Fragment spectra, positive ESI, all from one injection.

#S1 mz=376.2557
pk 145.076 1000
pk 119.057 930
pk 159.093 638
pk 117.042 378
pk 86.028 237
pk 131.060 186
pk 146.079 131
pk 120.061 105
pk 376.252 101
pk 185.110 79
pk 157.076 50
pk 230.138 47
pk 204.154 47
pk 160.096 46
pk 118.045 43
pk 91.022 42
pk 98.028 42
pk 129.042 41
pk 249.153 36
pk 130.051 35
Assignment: Small ions: 157.076 C10H9N2+, 145.076 C9H9N2+, 131.060 C8H7N2+. Formula: undetermined. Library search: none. Retention time: 5.7 min.

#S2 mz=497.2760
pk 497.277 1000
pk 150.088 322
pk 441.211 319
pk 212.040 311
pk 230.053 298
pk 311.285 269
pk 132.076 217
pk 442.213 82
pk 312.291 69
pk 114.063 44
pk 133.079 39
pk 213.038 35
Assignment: Tentative composition C26H34N8NaO+. A better scan would help confirm this. Retention time: 5.7 min.

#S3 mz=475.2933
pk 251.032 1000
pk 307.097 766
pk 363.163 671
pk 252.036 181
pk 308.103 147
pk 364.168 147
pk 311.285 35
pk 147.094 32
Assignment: Tentative composition C26H35N8O+. This ion alone may not settle the call. Some main peaks are unassigned, so the spectrum may be mixed. Retention time: 5.7 min.

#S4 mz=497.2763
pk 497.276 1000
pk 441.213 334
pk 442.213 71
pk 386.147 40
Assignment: Tentative composition C27H37N4O5+. A better scan would help confirm this. (p = 0.70). Retention time: 5.9 min.
Peak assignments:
- m/z 497.276 C27H37N4O5+ precursor
- m/z 441.213 C23H29N4O5+

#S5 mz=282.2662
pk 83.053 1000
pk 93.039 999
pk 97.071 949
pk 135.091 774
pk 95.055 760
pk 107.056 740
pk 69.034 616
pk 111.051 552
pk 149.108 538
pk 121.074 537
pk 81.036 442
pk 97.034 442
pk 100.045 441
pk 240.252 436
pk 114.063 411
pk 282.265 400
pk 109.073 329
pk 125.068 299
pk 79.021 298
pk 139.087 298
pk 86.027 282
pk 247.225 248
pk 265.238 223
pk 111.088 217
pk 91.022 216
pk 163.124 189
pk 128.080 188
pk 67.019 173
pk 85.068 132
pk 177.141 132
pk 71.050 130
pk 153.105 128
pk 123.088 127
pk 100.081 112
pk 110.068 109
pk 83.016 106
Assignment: Small ions: 69.034 C4H5O+. Formula: undetermined. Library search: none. Retention time: 6.0 min.

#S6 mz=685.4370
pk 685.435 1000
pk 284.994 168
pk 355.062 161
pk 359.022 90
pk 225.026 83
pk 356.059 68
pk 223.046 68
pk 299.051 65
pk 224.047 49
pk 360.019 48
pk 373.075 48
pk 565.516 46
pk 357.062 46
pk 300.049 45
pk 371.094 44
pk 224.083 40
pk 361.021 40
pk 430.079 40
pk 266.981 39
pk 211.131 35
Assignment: Composition C42H63NaO4P+; not identified further. This ion alone may not settle the call. Retention time: 6.9 min.

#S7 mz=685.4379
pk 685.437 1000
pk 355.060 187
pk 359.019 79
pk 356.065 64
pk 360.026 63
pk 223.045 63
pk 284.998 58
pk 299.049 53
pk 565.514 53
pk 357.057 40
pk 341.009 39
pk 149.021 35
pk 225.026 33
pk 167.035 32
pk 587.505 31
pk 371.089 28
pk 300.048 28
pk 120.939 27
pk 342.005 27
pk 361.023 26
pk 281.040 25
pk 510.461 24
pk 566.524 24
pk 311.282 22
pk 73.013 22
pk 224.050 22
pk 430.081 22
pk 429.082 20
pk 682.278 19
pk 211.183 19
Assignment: Composition C42H63NaO4P+; not identified further. This ion alone may not settle the call. Retention time: 6.9 min.

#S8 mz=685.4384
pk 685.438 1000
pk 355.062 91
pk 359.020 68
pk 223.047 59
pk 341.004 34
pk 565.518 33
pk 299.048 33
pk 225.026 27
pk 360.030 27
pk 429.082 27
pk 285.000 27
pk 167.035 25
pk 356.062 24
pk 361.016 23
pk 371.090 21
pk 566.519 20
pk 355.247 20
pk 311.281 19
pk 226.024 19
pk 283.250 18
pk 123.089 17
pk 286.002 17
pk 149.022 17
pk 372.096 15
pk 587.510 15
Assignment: Tentative composition C42H63NaO4P+. This ion alone may not settle the call. Retention time: 7.0 min.

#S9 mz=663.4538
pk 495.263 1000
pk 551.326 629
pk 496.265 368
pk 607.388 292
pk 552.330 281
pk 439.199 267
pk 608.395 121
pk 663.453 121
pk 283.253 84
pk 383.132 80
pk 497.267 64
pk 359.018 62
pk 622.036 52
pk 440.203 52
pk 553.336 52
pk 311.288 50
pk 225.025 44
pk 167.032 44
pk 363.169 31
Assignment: Composition C42H64O4P+; not identified further. A better scan would help confirm this. Retention time: 7.0 min.

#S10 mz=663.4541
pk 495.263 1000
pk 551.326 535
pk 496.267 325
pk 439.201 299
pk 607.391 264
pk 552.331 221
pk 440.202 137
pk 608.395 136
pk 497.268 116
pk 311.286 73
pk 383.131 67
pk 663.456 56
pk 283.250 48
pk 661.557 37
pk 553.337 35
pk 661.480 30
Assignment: Composition C42H64O4P+; not identified further. A better scan would help confirm this. Retention time: 7.0 min.

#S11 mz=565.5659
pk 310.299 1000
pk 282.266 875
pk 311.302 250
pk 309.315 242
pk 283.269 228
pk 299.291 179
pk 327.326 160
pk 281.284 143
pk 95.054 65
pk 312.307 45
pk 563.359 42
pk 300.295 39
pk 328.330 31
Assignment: Candidate ion formulas, none certain: C36H73N2O2+ (57% of fragment height). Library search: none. Retention time: 7.0 min.

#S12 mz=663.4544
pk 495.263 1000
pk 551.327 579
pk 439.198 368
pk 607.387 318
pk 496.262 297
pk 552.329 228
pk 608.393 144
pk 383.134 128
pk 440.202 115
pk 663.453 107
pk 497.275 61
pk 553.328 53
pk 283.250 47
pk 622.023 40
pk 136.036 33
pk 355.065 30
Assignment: Composition C42H64O4P+; not identified further. A better scan would help confirm this. Retention time: 7.0 min.

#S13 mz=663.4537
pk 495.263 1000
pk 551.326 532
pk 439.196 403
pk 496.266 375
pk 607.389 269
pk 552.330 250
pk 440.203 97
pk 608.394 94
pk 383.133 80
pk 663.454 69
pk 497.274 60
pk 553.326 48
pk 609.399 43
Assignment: Composition C42H64O4P+; not identified further. A better scan would help confirm this. Retention time: 7.0 min.

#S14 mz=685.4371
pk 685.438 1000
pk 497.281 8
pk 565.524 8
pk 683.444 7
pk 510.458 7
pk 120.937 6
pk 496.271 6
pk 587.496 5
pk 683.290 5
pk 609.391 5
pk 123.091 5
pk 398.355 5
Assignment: Composition C42H63NaO4P+; not identified further. This ion alone may not settle the call. Retention time: 7.1 min.

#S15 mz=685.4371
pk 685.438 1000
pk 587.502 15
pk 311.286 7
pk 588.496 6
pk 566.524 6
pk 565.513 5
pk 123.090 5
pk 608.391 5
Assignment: Composition C42H63NaO4P+; not identified further. This ion alone may not settle the call. Retention time: 7.2 min.

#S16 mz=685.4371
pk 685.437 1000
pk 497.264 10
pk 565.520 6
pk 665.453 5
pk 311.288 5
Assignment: Tentative composition C37H67O7P2+. A better scan would help confirm this. Retention time: 7.2 min.

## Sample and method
Sample origin: Staphylococcus sp.
Instrument: impact HD
Study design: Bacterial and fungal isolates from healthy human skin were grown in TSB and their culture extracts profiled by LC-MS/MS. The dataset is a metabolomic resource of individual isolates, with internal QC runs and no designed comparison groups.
Run details: material: culture extract of skin isolate; setting: human skin isolate; medium: TSB; extract: SPE HLB, 100% MeOH elution
Dataset: Human Skin Microbiome Isolates
Accession: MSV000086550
